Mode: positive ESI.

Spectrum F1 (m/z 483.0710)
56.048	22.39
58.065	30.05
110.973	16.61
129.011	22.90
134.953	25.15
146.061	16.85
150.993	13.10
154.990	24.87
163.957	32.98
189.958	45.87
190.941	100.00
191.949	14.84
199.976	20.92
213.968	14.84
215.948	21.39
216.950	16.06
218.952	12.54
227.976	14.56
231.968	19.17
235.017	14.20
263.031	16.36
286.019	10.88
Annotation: Likely inorganic or metal-containing ion. This scan alone may not settle the call. (p = 0.78). Eluted at 1.2 min.

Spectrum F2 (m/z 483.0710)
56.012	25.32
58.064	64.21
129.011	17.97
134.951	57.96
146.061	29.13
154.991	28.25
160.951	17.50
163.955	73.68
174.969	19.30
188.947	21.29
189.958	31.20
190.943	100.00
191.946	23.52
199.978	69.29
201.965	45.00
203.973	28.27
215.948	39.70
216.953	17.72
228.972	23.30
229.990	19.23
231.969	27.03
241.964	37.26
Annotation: Likely inorganic or metal-containing ion. This scan alone may not settle the call. (p = 0.78). Eluted at 1.2 min.

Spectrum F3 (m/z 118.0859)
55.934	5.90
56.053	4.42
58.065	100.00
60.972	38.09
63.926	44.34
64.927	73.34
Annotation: Composition C5H12NO2+; not identified further. Some main peaks are unassigned, so the spectrum may be mixed. Eluted at 1.2 min.

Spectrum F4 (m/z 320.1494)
55.053	45.90 C4H7+
57.037	21.30
65.038	53.22 C5H5+
77.038	51.46 C6H5+
79.053	72.02 C6H7+
80.051	19.58
91.054	100.00 C7H7+
92.057	24.26
103.052	22.42
106.068	20.37
107.048	19.60 C7H7O+
115.054	20.34 C9H7+
116.061	30.52
117.055	24.65 C5H9O3+
117.069	40.01 C9H9+
120.080	32.89 C8H10N+
127.052	23.10
128.061	22.78
129.070	20.62 C10H9+ (C7H13NO5 lost)
130.075	23.17
145.063	22.17 C10H9O+ (C7H13NO4 lost)
146.064	24.32
Annotation: Best ion formula, uncertain: C17H22NO5+. (p = 0.57). Eluted at 1.3 min.

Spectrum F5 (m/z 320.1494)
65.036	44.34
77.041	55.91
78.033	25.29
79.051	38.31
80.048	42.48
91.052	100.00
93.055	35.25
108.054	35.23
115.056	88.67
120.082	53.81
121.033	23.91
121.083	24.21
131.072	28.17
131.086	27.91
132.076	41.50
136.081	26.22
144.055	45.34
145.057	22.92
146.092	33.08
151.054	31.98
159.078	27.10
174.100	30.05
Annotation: Composition C17H22NO5+; not identified further. This scan alone may not settle the call. Some main peaks are unassigned, so the spectrum may be mixed. Eluted at 1.3 min.

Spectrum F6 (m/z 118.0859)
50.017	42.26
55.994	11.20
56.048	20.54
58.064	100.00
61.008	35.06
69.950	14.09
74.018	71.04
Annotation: Composition C5H12NO2+; not identified further. Eluted at 1.3 min.

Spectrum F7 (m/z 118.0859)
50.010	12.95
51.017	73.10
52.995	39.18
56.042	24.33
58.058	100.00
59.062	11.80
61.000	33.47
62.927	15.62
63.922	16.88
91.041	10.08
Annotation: Composition C5H12NO2+; not identified further. Some main peaks are unassigned, so the spectrum may be mixed. Eluted at 1.4 min.

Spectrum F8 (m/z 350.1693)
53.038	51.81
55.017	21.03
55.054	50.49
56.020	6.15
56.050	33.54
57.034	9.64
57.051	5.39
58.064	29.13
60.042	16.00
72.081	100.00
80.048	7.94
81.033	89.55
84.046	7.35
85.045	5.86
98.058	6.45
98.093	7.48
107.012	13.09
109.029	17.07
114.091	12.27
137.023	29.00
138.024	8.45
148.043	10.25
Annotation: By mass alone: 84.046 C4H6NO+, 72.081 C4H10N+, 58.064 C3H8N+, 57.034 C3H5O+, 56.050 C3H6N+, 55.054 C4H7+, 55.017 C3H3O+. Formula candidates: C17H24N3O5+, score 0.21. Eluted at 1.4 min.

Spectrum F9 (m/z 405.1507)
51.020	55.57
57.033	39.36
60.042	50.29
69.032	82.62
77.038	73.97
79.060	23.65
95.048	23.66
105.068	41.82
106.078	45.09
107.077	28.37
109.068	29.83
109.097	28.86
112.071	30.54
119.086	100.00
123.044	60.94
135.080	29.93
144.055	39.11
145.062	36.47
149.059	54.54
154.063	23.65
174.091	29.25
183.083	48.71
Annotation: By mass alone: 57.033 C3H5O+. Eluted at 1.4 min.

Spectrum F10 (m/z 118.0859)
51.022	89.21 C4H3+ (CH9NO2 lost)
55.933	14.07
57.056	13.81
58.064	100.00 C3H8N+ (C2H4O2 lost)
59.929	8.12
62.014	7.72
63.020	19.42
74.014	38.18
Annotation: Best ion formula, uncertain: C5H12NO2+. (p = 0.67). Eluted at 1.4 min.

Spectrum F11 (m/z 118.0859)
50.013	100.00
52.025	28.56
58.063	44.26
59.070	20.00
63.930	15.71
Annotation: Composition C5H12NO2+; not identified further. This scan alone may not settle the call. Some main peaks are unassigned, so the spectrum may be mixed. Eluted at 1.4 min.

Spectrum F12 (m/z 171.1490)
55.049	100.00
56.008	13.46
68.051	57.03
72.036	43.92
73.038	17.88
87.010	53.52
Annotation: Composition C9H19N2O+; not identified further. This scan alone may not settle the call. Some main peaks are unassigned, so the spectrum may be mixed. Eluted at 1.5 min.

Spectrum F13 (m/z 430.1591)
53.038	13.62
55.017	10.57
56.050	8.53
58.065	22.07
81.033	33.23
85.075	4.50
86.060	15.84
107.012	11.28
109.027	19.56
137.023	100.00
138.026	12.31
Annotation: By mass alone: 86.060 C4H8NO+, 58.065 C3H8N+, 56.050 C3H6N+, 55.017 C3H3O+, 53.038 C4H5+. Formula candidates: C21H24N3O7+, score 0.31. Eluted at 1.6 min.

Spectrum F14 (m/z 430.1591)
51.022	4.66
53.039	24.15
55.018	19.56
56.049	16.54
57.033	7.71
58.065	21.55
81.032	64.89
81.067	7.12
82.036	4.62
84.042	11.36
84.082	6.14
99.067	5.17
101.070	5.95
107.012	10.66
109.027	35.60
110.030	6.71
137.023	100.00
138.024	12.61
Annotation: By mass alone: 101.070 C4H9N2O+, 84.082 C5H10N+, 58.065 C3H8N+, 57.033 C3H5O+, 56.049 C3H6N+, 55.018 C3H3O+, 53.039 C4H5+. Eluted at 1.6 min.

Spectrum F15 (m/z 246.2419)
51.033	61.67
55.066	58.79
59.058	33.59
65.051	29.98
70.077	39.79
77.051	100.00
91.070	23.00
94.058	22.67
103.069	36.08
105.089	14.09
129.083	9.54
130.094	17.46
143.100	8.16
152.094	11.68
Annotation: Best ion formula, uncertain: C14H32NO2+. This scan alone may not settle the call. Some main peaks are unassigned, so the spectrum may be mixed. Eluted at 1.6 min.

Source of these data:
Organism: Antarctic bacteria
Instrument: Agilent QTOF
Preparation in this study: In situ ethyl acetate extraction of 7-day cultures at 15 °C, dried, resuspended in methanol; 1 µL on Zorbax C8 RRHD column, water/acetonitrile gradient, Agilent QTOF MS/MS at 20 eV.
Medium: ES
Treatment: lipopolysaccharide (LPS)
Study: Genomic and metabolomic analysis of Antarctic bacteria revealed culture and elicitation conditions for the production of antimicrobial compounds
